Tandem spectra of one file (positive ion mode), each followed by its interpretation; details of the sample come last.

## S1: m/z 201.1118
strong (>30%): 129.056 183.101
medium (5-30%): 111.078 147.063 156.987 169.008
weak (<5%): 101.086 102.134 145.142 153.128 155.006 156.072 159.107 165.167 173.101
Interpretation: Best ion formula, uncertain: C10H17O4+. A better scan would help confirm this. Much of the strong signal is not assigned to this ion. RT 6.7 min.

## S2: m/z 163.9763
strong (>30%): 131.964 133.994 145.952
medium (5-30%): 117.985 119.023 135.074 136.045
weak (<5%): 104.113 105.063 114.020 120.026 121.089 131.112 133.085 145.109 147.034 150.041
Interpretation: Likely iron adduct ion: FeC3H8O4+. A better scan would help confirm this. Estimated probability 0.89. RT 6.7 min.

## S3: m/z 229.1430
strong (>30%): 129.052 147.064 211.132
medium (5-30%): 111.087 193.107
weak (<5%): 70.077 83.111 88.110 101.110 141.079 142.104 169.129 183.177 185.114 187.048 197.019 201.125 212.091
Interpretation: Best ion formula, uncertain: C12H21O4+. A better scan would help confirm this. Estimated probability 0.85. RT 6.6 min.
Annotated peaks: 211.132 = C12H19O3+; 147.064 = C6H11O4+

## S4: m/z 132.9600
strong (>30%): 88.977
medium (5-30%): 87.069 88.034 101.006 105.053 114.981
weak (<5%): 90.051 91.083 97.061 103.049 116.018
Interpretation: Likely inorganic or metal-containing ion. A better scan would help confirm this. Estimated probability 0.78. RT 6.7 min.

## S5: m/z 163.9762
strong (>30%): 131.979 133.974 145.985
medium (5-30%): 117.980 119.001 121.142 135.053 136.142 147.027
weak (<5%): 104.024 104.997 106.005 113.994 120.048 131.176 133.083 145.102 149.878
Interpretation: Likely inorganic or metal-containing ion. A better scan would help confirm this. Estimated probability 0.74. RT 6.7 min.

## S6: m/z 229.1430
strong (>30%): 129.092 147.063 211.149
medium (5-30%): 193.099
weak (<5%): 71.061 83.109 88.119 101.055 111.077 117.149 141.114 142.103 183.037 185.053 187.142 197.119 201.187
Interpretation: The ion is C12H21O4+. A better scan would help confirm this. Much of the strong signal is not assigned to this ion. RT 6.7 min.

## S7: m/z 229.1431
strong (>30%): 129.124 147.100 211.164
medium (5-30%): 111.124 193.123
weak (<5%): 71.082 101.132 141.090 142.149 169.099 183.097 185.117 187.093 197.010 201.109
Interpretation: Best ion formula, uncertain: C12H21O4+. A better scan would help confirm this. Much of the strong signal is not assigned to this ion. RT 6.7 min.

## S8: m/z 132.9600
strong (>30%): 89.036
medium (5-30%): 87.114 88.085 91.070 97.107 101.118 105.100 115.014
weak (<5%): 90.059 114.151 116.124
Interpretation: Likely inorganic or metal-containing ion. A better scan would help confirm this. Estimated probability 0.78. RT 6.7 min.

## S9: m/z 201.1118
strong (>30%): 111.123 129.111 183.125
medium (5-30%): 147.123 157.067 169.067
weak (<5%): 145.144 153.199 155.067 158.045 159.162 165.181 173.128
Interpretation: Best ion formula, uncertain: C10H17O4+. A better scan would help confirm this. Much of the strong signal is not assigned to this ion. RT 6.7 min.

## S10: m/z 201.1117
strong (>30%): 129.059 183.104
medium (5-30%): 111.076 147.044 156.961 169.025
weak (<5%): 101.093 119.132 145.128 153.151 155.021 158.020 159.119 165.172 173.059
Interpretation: Best ion formula, uncertain: C10H17O4+. A better scan would help confirm this. Much of the strong signal is not assigned to this ion. RT 6.7 min.

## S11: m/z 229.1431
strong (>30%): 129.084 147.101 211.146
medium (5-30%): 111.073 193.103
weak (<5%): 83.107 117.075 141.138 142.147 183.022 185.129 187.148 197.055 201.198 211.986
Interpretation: Best ion formula, uncertain: C12H21O4+. A better scan would help confirm this. Much of the strong signal is not assigned to this ion. RT 6.7 min.

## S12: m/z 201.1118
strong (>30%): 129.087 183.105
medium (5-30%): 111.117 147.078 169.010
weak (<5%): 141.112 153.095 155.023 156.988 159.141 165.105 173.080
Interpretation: Best ion formula, uncertain: C10H17O4+. A better scan would help confirm this. RT 6.7 min.

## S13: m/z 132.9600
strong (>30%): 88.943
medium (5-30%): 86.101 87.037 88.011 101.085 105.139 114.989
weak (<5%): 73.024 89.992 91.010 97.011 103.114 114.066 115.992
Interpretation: Likely inorganic or metal-containing ion. A better scan would help confirm this. Estimated probability 0.78. RT 6.7 min.

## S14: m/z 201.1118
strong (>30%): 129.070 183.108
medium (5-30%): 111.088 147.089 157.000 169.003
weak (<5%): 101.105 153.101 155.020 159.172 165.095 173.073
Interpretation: Best ion formula, uncertain: C10H17O4+. A better scan would help confirm this. Much of the strong signal is not assigned to this ion. RT 6.6 min.

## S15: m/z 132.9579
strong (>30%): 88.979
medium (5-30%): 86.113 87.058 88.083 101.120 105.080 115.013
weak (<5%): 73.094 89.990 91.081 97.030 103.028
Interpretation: Likely inorganic or metal-containing ion. A better scan would help confirm this. Estimated probability 0.64. RT 6.6 min.

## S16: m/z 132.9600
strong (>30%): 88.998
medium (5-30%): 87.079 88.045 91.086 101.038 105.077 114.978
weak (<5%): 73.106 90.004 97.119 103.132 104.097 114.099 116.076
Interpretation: Likely inorganic or metal-containing ion. A better scan would help confirm this. Estimated probability 0.78. RT 6.7 min.

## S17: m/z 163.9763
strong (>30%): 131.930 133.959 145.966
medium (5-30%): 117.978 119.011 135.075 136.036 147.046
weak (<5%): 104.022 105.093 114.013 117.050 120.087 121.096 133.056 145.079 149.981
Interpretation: Likely inorganic or metal-containing ion. A better scan would help confirm this. Estimated probability 0.77. RT 6.7 min.

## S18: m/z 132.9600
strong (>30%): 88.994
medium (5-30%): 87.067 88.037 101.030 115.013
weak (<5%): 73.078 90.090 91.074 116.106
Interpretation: Likely inorganic or metal-containing ion. A better scan would help confirm this. Estimated probability 0.78. RT 6.7 min.

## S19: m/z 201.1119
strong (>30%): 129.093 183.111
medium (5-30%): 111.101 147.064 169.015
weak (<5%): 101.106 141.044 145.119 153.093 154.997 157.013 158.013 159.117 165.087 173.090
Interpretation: Best ion formula, uncertain: C10H17O4+. A better scan would help confirm this. Much of the strong signal is not assigned to this ion. RT 6.7 min.

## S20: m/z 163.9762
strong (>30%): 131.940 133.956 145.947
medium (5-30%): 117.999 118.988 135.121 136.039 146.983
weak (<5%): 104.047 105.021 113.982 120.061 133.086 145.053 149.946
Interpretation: Likely inorganic or metal-containing ion. A better scan would help confirm this. Estimated probability 0.78. RT 6.6 min.

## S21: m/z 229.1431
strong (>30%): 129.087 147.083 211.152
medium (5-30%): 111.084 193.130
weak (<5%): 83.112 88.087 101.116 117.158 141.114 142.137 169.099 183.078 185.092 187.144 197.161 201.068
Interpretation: Best ion formula, uncertain: C12H21O4+. A better scan would help confirm this. Much of the strong signal is not assigned to this ion. RT 6.7 min.

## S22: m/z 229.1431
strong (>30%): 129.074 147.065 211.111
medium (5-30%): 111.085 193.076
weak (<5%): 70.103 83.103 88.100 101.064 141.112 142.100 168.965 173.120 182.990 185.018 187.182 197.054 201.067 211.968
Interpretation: The ion is C12H21O4+. A better scan would help confirm this. Much of the strong signal is not assigned to this ion. RT 6.7 min.

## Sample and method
Organism: Homo sapiens
Mass spectrometer: LTQ Orbitrap Velos (Thermo Scientific)
Material: maternal plasma
Title: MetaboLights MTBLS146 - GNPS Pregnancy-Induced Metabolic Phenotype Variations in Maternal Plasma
Keywords: Homo sapiens
